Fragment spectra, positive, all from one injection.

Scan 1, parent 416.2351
91.0516, 4
95.0840, 4
105.0720, 4
107.0841, 9
119.0836, 26
133.0690, 7
133.0990, 7
134.1041, 3
135.0766, 4
146.1129, 5
175.1472, 100 = C13H19+
176.1507, 35
207.0818, 4
221.1231, 3
235.1673, 4
271.1120, 4
294.2168, 5 = C16H28N3O2+
416.2291, 21
ID: Best ion formula, uncertain: C23H34N3O2S+. This scan alone may not settle the call. Estimated probability 0.81. RT = 5.4 min.
Ranked candidates for C23H33N3O2S [M+H]+: Cc1cc(C(C)(C)C)cc(C)c1CN1CCN(c2ccc(S(N)(=O)=O)cc2)CC1, p=0.10; none of these, p=0.90

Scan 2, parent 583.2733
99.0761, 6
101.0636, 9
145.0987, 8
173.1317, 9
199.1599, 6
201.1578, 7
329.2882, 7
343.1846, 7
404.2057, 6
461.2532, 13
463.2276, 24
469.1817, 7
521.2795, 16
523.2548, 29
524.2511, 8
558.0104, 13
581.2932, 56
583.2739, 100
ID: Best ion formula, uncertain: C27H44NaO12+. RT = 5.4 min

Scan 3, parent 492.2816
119.0860, 21 = C9H11+
133.0950, 6
135.1152, 9
175.1471, 100 = C13H19+
176.1567, 8
249.1862, 6
355.2120, 13 = C19H31O6+
401.1632, 10
402.1620, 6
413.2574, 6
414.2574, 6
415.2357, 25
416.2318, 14
419.1620, 10
420.1778, 7
426.1373, 6
435.2366, 9
443.1958, 9
ID: Likely formula C23H38O10 ([M+NH4]+, ion C23H42NO10+). This scan alone may not settle the call. Estimated probability 0.85. RT = 5.4 min

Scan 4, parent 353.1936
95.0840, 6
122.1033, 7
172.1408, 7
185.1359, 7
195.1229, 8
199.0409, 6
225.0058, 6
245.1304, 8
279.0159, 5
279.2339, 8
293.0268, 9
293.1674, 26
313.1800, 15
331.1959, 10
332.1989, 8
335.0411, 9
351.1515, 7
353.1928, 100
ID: Best ion formula, uncertain: C17H30NaO6+. This scan alone may not settle the call. RT = 5.5 min

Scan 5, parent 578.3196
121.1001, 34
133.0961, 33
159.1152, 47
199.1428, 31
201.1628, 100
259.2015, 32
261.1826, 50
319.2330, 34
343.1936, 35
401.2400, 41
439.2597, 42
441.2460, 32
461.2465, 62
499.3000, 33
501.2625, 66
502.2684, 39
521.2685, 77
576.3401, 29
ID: Best ion formula, uncertain: C27H48NO12+. This scan alone may not settle the call. RT = 5.5 min

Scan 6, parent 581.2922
119.0891, 6
145.1003, 5 = C11H13+
159.1165, 10 = C12H15+
201.1589, 14
261.1842, 12 = C17H25O2+
381.2242, 5
404.2152, 6 = C21H33NaO6+•
441.2511, 13
461.2539, 6 = C26H37O7+
462.2457, 8 = C22H38O10+•
463.2319, 9
501.2609, 9
502.2757, 6
521.2737, 13
522.2776, 6
523.2506, 21
558.0278, 6
581.2935, 100 = C28H46NaO11+ (precursor)
ID: Best ion formula, uncertain: C28H46NaO11+. This scan alone may not settle the call. Estimated probability 0.81. RT = 5.5 min

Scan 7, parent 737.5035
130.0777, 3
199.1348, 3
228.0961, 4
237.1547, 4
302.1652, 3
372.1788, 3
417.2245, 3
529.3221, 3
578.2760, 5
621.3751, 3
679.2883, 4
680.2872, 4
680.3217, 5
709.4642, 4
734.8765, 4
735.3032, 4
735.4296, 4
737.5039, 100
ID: Ion formula C36H74NaO13+; adduct and structure open. Another ion of the same compound would help confirm this. RT = 5.5 min

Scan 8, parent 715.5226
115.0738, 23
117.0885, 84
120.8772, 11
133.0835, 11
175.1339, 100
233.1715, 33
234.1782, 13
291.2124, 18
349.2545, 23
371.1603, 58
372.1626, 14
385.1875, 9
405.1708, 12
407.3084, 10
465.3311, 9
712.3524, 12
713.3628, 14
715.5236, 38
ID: Ion formula C36H75O13+; adduct and structure open. This scan alone may not settle the call. Much of the strong signal is not assigned to this ion. RT = 5.5 min

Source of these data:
Sample origin: Homo sapiens
MS platform: maXis impact HD
Preparation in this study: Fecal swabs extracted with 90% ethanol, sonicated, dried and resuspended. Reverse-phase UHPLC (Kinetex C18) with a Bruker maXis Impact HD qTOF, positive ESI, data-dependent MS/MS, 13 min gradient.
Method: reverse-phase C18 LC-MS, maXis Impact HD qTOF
Material: stool (fecal swab)
Extract: 90% ethanol-water
Data set: American Gut Phase 1 - Metabolomics
Keywords: human, stool, fecal, metabolome
MassIVE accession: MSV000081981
